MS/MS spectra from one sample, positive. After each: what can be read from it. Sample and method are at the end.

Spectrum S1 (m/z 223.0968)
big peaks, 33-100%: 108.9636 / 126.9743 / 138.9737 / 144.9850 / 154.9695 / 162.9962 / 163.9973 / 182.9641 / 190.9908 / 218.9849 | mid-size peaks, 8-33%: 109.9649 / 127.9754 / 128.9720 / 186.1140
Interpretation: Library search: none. No formula scored well. Observed at 0.2 min.

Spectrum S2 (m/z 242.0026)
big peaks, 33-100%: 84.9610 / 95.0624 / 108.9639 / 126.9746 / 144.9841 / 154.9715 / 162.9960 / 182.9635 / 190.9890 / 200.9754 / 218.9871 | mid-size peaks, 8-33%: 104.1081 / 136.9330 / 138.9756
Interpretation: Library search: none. No formula scored well. Observed at 0.2 min.

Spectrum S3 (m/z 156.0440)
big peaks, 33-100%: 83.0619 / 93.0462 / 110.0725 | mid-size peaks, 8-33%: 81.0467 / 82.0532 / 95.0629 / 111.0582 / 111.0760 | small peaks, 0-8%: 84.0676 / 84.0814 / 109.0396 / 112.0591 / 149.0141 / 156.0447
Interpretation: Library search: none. No formula scored well. By mass alone: 81.0467 C4H5N2+. Observed at 0.2 min.

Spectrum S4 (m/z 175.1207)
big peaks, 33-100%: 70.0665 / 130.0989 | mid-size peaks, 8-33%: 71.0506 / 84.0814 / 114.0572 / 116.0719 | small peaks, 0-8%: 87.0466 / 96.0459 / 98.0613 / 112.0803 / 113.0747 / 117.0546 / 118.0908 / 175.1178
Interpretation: [M+H]+ of C6H14N4O2, probably Arginine, NC(N)=NCCCC(N)C(=O)O. Observed at 0.2 min.
Assigned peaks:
m/z 70.0665 C4H8N+
m/z 71.0506 C4H7O+
m/z 84.0814 C5H10N+ (loss of CH5N3O2)
m/z 96.0459 C5H6NO+ (loss of CH9N3O)
m/z 98.0613 C5H8NO+ (loss of CH7N3O)
m/z 114.0572 C5H8NO2+ (loss of CH7N3)
m/z 116.0719 C5H10NO2+ from *CCCC(N)C(=O)O
m/z 130.0989 C5H12N3O+ (loss of CH3NO)
Chance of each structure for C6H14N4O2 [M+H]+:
0.80 Arginine, NC(N)=NCCCC(N)C(=O)O
0.20 none of these

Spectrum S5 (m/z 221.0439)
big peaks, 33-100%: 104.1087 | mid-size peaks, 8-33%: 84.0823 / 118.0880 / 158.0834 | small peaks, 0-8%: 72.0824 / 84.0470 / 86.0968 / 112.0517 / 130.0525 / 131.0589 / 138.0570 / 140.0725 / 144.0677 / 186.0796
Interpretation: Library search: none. No formula scored well. By mass alone: 72.0824 C4H10N+. Observed at 0.3 min.

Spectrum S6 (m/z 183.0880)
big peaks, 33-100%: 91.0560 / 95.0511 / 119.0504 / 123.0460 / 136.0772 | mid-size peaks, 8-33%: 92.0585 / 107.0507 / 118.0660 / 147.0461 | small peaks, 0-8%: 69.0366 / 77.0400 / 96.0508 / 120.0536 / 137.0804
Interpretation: The ion is C6H15O6+. Some main peaks are unassigned, so the spectrum may be mixed. Observed at 0.3 min.

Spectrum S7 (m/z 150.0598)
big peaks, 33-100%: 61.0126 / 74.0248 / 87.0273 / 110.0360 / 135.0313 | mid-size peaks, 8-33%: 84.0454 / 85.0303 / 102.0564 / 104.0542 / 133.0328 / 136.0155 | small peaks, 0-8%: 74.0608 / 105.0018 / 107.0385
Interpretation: The ion is C5H12NO2S+. Likely class: Carboxylic acids and derivatives. Observed at 0.3 min.
Assigned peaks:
m/z 61.0126 C2H5S+ (loss of C3H7NO2)
m/z 74.0248 C2H4NO2+ (loss of C3H8S)
m/z 74.0608 C3H8NO+ (loss of C2H4OS)
m/z 84.0454 C4H6NO+ (loss of CH6OS)
m/z 85.0303 C4H5O2+ (loss of CH7NS)
m/z 87.0273 C4H7S+ (loss of CH5NO2)
m/z 102.0564 C4H8NO2+ (loss of CH4S)
m/z 104.0542 C4H10NS+ (loss of CH2O2)
m/z 105.0018 C3H5O2S+ (loss of C2H7N)
m/z 133.0328 C5H9O2S+ (loss of NH3)

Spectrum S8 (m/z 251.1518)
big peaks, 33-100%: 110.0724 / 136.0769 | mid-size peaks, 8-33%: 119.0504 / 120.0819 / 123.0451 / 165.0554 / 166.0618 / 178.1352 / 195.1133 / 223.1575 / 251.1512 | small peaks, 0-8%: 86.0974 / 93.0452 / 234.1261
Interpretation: Ion C12H19N4O2+, likely [M+H]+ of C12H18N4O2; structure open. Observed at 0.4 min.
Assigned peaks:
m/z 86.0974 C5H12N+
m/z 93.0452 C5H5N2+
m/z 110.0724 C5H8N3+
m/z 119.0504 C8H7O+
m/z 120.0819 C8H10N+
m/z 123.0451 C7H7O2+
m/z 136.0769 C8H10NO+
m/z 166.0618 C7H8N3O2+ (loss of C5H11N)
m/z 178.1352 C10H16N3+ (loss of C2H3NO2)
m/z 195.1133 C10H15N2O2+ (loss of C2H4N2)
m/z 223.1575 C11H19N4O+ (loss of CO)
m/z 234.1261 C12H16N3O2+ (loss of NH3)
m/z 251.1512 C12H19N4O2+ precursor
Chance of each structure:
0.48 Cyclo(histidyl-leucyl), CC(C)CC1NC(=O)C(Cc2cnc[nH]2)NC1=O as [M+H]+
0.03 Histidinyl-Leucine, CC(C)CC(NC(=O)C(N)Cc1c[nH]cn1)C(=O)O as [M+H-H2O]+
0.49 none of these

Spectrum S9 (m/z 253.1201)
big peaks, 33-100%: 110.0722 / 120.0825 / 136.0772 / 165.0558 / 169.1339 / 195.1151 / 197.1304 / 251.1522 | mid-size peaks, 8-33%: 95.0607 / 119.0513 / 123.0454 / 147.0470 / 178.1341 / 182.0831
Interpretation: Ion formula probably C12H17N2O4+. The call may need more than this one scan. Observed at 0.5 min.
Assigned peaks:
m/z 95.0607 C5H7N2+
m/z 119.0513 C8H7O+
m/z 120.0825 C8H10N+
m/z 123.0454 C7H7O2+
m/z 136.0772 C8H10NO+
m/z 165.0558 C9H9O3+ (loss of C3H8N2O)
m/z 169.1339 C9H17N2O+ (loss of C3O3)
m/z 182.0831 C9H12NO3+ (loss of C3H5NO)
m/z 195.1151 C10H15N2O2+ (loss of C2H2O2)
m/z 197.1304 C10H17N2O2+ (loss of C2O2)
Chance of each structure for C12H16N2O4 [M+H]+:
0.40 Ser-phe, NC(CO)C(=O)NC(Cc1ccccc1)C(=O)O
0.60 none of these

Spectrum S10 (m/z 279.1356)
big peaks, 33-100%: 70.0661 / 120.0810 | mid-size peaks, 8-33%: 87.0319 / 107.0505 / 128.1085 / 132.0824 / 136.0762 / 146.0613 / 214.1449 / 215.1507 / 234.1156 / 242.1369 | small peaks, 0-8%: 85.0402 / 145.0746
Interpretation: Ion formula probably C14H19N2O4+. Likely class: Carboxylic acids and derivatives. Observed at 0.5 min.
Assigned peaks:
m/z 70.0661 C4H8N+
m/z 85.0402 C3H5N2O+
m/z 107.0505 C7H7O+
m/z 120.0810 C8H10N+
m/z 128.1085 C7H14NO+
m/z 132.0824 C9H10N+
m/z 136.0762 C8H10NO+
m/z 146.0613 C9H8NO+
m/z 234.1156 C13H16NO3+ (loss of CH3NO)

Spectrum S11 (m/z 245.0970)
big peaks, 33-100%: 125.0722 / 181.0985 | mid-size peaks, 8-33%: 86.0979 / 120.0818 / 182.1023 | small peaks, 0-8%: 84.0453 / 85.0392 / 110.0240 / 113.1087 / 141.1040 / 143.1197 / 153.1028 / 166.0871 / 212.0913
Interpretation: Tentatively Cyclo(L-Pro-OMet), C[S+]([O-])CCC1NC(=O)C2CCCN2C1=O or a related isomer (C10H16N2O3S, [M+H]+). Likely class: Carboxylic acids and derivatives. Observed at 0.5 min.
Assigned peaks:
m/z 86.0979 C5H12N+
m/z 110.0240 C5H4NO2+
m/z 113.1087 C6H13N2+
m/z 120.0818 C8H10N+
m/z 125.0722 C6H9N2O+
m/z 141.1040 C7H13N2O+
m/z 143.1197 C7H15N2O+
m/z 153.1028 C8H13N2O+ (loss of C2H4O2S)
m/z 166.0871 C9H12NO2+ (loss of CH5NOS)
m/z 181.0985 C9H13N2O2+ (loss of CH4OS)
Chance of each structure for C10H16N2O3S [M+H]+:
0.59 Cyclo(L-Pro-OMet), C[S+]([O-])CCC1NC(=O)C2CCCN2C1=O
0.41 none of these

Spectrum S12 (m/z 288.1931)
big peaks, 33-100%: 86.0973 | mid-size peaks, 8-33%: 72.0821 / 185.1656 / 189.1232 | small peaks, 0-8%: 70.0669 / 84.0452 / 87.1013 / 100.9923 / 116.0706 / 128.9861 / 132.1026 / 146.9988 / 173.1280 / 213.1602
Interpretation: Tentatively Ile-Val-Gly, CCC(C)C(N)C(=O)NC(C(=O)NCC(=O)O)C(C)C or a related isomer (C13H25N3O4, [M+H]+). Observed at 0.7 min.
Assigned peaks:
m/z 70.0669 C4H8N+
m/z 72.0821 C4H10N+
m/z 86.0973 C5H12N+
m/z 116.0706 C5H10NO2+
m/z 185.1656 C10H21N2O+
Chance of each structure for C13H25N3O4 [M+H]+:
0.43 Ile-Val-Gly, CCC(C)C(N)C(=O)NC(C(=O)NCC(=O)O)C(C)C
0.04 Val-Ile-Gly, CCC(C)C(NC(=O)C(N)C(C)C)C(=O)NCC(=O)O
0.53 none of these

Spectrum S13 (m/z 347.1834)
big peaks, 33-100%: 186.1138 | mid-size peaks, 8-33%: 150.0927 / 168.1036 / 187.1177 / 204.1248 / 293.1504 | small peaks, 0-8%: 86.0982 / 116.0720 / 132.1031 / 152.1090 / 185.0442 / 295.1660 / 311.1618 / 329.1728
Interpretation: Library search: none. Formula candidates: C15H27N2O7+, score 0.75. The first would be C15H26N2O7 as [M+H]+. Under C15H27N2O7+: assigned ions: 311.1618 C15H23N2O5+, 293.1504 C15H21N2O4+, 204.1248 C9H18NO4+, 186.1138 C9H16NO3+, 168.1036 C9H14NO2+, 152.1090 C9H14NO+, 150.0927 C9H12NO+, 132.1031 C6H14NO2+, 116.0720 C5H10NO2+, 86.0982 C5H12N+. Neutral losses: 3 H2O to 293.1504. Observed at 0.7 min.

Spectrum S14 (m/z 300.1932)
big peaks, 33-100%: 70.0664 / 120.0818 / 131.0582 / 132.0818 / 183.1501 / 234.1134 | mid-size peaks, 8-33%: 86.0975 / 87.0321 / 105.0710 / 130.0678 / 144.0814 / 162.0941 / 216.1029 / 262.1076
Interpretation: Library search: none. Formula candidates: C14H26N3O4+, score 0.10. By mass alone: 132.0818 C9H10N+, 120.0818 C8H10N+, 105.0710 C8H9+, 86.0975 C5H12N+, 70.0664 C4H8N+. Often a marker: 120.0818 (phenylalanine immonium), 70.0664 (proline immonium); isomers are possible. Observed at 0.7 min.

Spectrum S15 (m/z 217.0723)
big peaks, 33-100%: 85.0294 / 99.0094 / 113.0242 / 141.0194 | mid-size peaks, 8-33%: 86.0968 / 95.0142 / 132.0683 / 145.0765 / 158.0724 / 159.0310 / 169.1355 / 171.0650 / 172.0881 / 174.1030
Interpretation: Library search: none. No formula scored well. Neutral losses: C5H8O4 to 85.0294. By mass alone: 113.0242 C5H5O3+, 99.0094 C4H3O3+, 95.0142 C5H3O2+, 86.0968 C5H12N+, 85.0294 C4H5O2+. Observed at 0.8 min.

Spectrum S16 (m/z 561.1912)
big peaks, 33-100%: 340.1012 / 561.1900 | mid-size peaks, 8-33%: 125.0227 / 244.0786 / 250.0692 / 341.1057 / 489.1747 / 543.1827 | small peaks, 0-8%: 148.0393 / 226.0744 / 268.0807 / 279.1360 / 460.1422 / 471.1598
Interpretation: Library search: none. Formula candidates: C22H33N4O11S+, score 0.09. Neutral losses: H2O to 543.1827. Observed at 0.8 min.

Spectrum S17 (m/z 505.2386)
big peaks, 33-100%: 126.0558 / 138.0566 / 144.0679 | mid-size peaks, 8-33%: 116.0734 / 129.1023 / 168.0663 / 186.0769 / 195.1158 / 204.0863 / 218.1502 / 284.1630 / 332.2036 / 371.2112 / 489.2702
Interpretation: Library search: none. No formula scored well. Observed at 0.8 min.

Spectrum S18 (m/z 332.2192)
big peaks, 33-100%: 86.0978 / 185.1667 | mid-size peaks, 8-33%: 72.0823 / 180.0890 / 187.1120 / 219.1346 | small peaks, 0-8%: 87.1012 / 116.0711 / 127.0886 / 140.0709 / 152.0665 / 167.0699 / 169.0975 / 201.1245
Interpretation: Ion C15H30N3O5+, likely [M+H]+ of C15H29N3O5; structure open. Observed at 0.9 min.
Assigned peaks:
m/z 72.0823 C4H10N+
m/z 86.0978 C5H12N+
m/z 116.0711 C5H10NO2+
m/z 127.0886 C6H11N2O+
m/z 140.0709 C7H10NO2+
m/z 169.0975 C8H13N2O2+
m/z 180.0890 C6H14NO5+
m/z 185.1667 C10H21N2O+
m/z 187.1120 C13H15O+
m/z 201.1245 C9H17N2O3+
m/z 219.1346 C9H19N2O4+
Chance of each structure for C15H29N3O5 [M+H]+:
0.20 Leu-Val-Thr, CC(C)CC(N)C(=O)NC(C(=O)NC(C(=O)O)C(C)O)C(C)C
0.11 Leu-Thr-Val, CC(C)CC(N)C(=O)NC(C(=O)NC(C(=O)O)C(C)C)C(C)O
0.07 Leu-Ser-Ile, CCC(C)C(NC(=O)C(CO)NC(=O)C(N)CC(C)C)C(=O)O
0.06 Ile-Ser-Ile, CCC(C)C(N)C(=O)NC(CO)C(=O)NC(C(=O)O)C(C)CC
0.56 none of these

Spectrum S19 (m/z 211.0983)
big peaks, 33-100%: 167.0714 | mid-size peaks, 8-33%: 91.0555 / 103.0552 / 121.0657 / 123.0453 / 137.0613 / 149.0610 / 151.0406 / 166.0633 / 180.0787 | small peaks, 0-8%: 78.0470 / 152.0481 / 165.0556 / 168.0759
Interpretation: Ion C11H15O4+, likely [M+H]+ of C11H14O4; structure open. Observed at 0.9 min.
Assigned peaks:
m/z 91.0555 C7H7+
m/z 103.0552 C8H7+
m/z 121.0657 C8H9O+ (loss of C3H6O3)
m/z 123.0453 C7H7O2+ (loss of C4H8O2)
m/z 137.0613 C8H9O2+ (loss of C3H6O2)
m/z 149.0610 C9H9O2+ (loss of C2H6O2)
m/z 151.0406 C8H7O3+ (loss of C3H8O)
m/z 165.0556 C9H9O3+ (loss of C2H6O)
m/z 167.0714 C9H11O3+ (loss of C2H4O)
Chance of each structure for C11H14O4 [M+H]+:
0.15 3-(4-hydroxy-3,5-dimethoxyphenyl)propanal, COc1cc(CCC=O)cc(OC)c1O
0.85 none of these

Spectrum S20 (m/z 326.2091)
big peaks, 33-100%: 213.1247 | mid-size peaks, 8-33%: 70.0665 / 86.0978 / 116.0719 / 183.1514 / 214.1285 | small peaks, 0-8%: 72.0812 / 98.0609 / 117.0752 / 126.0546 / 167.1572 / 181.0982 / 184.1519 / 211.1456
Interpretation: Tentatively Ile-Pro-Pro, CCC(C)C(N)C(=O)N1CCCC1C(=O)N1CCCC1C(=O)O or a related isomer (C16H27N3O4, [M+H]+). Observed at 0.9 min.
Assigned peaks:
m/z 70.0665 C4H8N+
m/z 86.0978 C5H12N+
m/z 116.0719 C5H10NO2+
m/z 183.1514 C10H19N2O+
m/z 213.1247 C10H17N2O3+
Chance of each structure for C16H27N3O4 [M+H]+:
0.34 Ile-Pro-Pro, CCC(C)C(N)C(=O)N1CCCC1C(=O)N1CCCC1C(=O)O
0.30 Leu-Pro-Pro, CC(C)CC(N)C(=O)N1CCCC1C(=O)N1CCCC1C(=O)O
0.36 none of these

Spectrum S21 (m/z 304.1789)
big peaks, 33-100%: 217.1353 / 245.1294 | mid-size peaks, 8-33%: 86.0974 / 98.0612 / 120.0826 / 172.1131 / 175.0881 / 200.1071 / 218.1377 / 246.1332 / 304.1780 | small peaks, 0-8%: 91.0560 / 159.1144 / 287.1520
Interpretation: Likely N=C(N)NCCCC1NC(=O)C(Cc2ccccc2)NC1=O or a close isomer (C15H21N5O2, [M+H]+). Likely class: Carboxylic acids and derivatives. Observed at 1.0 min.
Assigned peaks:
m/z 86.0974 C5H12N+
m/z 91.0560 C7H7+
m/z 98.0612 C5H8NO+
m/z 120.0826 C8H10N+
m/z 159.1144 C7H15N2O2+
m/z 172.1131 C12H14N+
m/z 175.0881 C10H11N2O+
m/z 217.1353 C13H17N2O+ (loss of C2H5N3O)
m/z 287.1520 C15H19N4O2+ (loss of NH3)
m/z 304.1780 C15H22N5O2+ precursor
Chance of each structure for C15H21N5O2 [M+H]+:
0.73 N=C(N)NCCCC1NC(=O)C(Cc2ccccc2)NC1=O
0.27 none of these

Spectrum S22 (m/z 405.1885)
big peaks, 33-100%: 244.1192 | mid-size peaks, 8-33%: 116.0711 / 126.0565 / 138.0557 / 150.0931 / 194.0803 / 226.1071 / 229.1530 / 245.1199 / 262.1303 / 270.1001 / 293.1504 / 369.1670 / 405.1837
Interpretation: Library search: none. Formula candidates: C17H29N2O9+, score 0.17. Neutral losses: 2 H2O to 369.1670. By mass alone: 116.0711 C5H10NO2+. Observed at 1.1 min.

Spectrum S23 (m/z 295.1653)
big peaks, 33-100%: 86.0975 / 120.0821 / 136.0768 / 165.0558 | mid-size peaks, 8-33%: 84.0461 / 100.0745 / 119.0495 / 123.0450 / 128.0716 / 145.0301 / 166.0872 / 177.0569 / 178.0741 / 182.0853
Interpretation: Ion formula probably C15H23N2O4+. The call may need more than this one scan. Observed at 1.1 min.
Assigned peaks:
m/z 84.0461 C4H6NO+
m/z 86.0975 C5H12N+
m/z 119.0495 C8H7O+
m/z 120.0821 C8H10N+
m/z 123.0450 C7H7O2+
m/z 128.0716 C6H10NO2+
m/z 136.0768 C8H10NO+
m/z 145.0301 C9H5O2+
m/z 165.0558 C9H9O3+
m/z 166.0872 C9H12NO2+
m/z 177.0569 C10H9O3+

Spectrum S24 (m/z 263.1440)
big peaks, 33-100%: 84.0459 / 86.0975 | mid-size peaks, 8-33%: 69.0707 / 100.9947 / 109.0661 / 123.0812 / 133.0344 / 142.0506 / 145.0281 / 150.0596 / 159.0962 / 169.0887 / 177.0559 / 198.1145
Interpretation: Ion C11H23N2O3S+, likely [M+H]+ of C11H22N2O3S; structure open. Observed at 1.2 min.
Assigned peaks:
m/z 69.0707 C5H9+
m/z 84.0459 C4H6NO+
m/z 86.0975 C5H12N+
m/z 109.0661 C7H9O+
m/z 123.0812 C8H11O+
m/z 142.0506 C6H8NO3+
m/z 150.0596 C5H12NO2S+
m/z 159.0962 C7H15N2S+
m/z 169.0887 C9H13O3+ (loss of C2H10N2S)
m/z 198.1145 C10H16NO3+ (loss of CH7NS)

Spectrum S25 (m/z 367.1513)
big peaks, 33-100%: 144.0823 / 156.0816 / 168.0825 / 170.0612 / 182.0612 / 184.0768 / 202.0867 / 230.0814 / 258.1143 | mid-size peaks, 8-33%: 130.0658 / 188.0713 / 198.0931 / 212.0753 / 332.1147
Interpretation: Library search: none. Formula candidates: C17H23N2O7+, score 0.48. Neutral losses: H2O + NH3 to 332.1147. By mass alone: 144.0823 C10H10N+. Observed at 1.2 min.

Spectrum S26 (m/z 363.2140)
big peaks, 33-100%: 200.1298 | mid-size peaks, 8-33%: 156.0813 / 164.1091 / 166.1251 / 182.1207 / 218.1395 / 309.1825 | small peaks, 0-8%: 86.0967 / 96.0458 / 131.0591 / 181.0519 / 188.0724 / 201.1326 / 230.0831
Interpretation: Ion formula probably C16H31N2O7+. Observed at 1.2 min.
Assigned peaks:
m/z 86.0967 C5H12N+
m/z 96.0458 C5H6NO+
m/z 156.0813 C11H10N+
m/z 164.1091 C10H14NO+
m/z 166.1251 C10H16NO+
m/z 181.0519 C9H9O4+
m/z 182.1207 C10H16NO2+
m/z 188.0724 C11H10NO2+
m/z 200.1298 C10H18NO3+
m/z 218.1395 C10H20NO4+
m/z 309.1825 C16H25N2O4+ (loss of 3 H2O)
Chance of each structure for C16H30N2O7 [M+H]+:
0.17 CC(C)C(NC(=O)C(NCC1(O)OCCC(O)C1O)C(C)C)C(=O)O (in silico)
0.83 none of these

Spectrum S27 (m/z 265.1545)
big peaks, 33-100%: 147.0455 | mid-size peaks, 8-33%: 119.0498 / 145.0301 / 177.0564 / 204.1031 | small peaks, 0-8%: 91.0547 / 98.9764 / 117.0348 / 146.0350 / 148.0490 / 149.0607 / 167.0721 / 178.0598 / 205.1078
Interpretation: [M+H]+ of C14H20N2O3, probably Feruloylputrescine, COc1cc(C=CC(=O)NCCCCN)ccc1O. Likely class: Cinnamic acids and derivatives. Observed at 1.3 min.
Assigned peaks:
m/z 119.0498 C8H7O+
m/z 145.0301 C9H5O2+
m/z 147.0455 C9H7O2+ coumaroyl acylium
m/z 149.0607 C9H9O2+ from *C=Cc1ccc(O)c(OC)c1
m/z 177.0564 C10H9O3+ feruloyl acylium
m/z 204.1031 C12H14NO2+ (loss of C2H7NO)
Chance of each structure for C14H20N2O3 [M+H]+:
0.75 Feruloylputrescine, COc1cc(C=CC(=O)NCCCCN)ccc1O
0.03 COc1ccc(C=CC(=O)NCCCCN)cc1O
0.22 none of these

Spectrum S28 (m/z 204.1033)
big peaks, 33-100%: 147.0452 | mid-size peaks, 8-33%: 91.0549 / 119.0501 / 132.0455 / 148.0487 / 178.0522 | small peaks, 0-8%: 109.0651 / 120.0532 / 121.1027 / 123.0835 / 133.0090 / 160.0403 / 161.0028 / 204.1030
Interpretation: Tentatively N-cyclopropyl-3-(4-hydroxyphenyl)prop-2-enamide, O=C(C=Cc1ccc(O)cc1)NC1CC1 or a related isomer (C12H13NO2, [M+H]+). Observed at 1.3 min.
Assigned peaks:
m/z 91.0549 C7H7+
m/z 119.0501 C8H7O+ (loss of C4H7NO)
m/z 132.0455 C8H6NO+ (loss of C4H8O)
m/z 147.0452 C9H7O2+ (loss of C3H7N)
m/z 160.0403 C9H6NO2+ (loss of C3H8)
m/z 204.1030 C12H14NO2+ precursor
Chance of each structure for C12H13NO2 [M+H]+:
0.24 N-cyclopropyl-3-(4-hydroxyphenyl)prop-2-enamide, O=C(C=Cc1ccc(O)cc1)NC1CC1
0.23 3-(4-hydroxyphenyl)-N-prop-2-enylprop-2-enamide, C=CCNC(=O)C=Cc1ccc(O)cc1
0.53 none of these

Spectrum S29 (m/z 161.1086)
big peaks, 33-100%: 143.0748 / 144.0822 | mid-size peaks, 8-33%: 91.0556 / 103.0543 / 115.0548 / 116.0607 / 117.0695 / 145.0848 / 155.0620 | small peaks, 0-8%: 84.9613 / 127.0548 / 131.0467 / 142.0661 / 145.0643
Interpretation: [M+H]+ of C10H12N2, probably Tryptamine, NCCc1c[nH]c2ccccc12. Observed at 1.3 min.
Assigned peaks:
m/z 91.0556 C7H7+ (loss of C3H6N2)
m/z 103.0543 C8H7+ (loss of C2H6N2)
m/z 115.0548 C9H7+ (loss of CH6N2)
m/z 144.0822 C10H10N+ (loss of NH3)
Chance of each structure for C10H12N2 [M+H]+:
0.83 Tryptamine, NCCc1c[nH]c2ccccc12
0.17 none of these

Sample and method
Species: Zea mays
Instrument: maXis
Preparation in this study: Foodomics extraction protocol for silage samples; LC-MS on a maXis QTOF instrument.
Treatment: after ensiling
Material: corn silage
Project: Corn silage samples 2017-2018
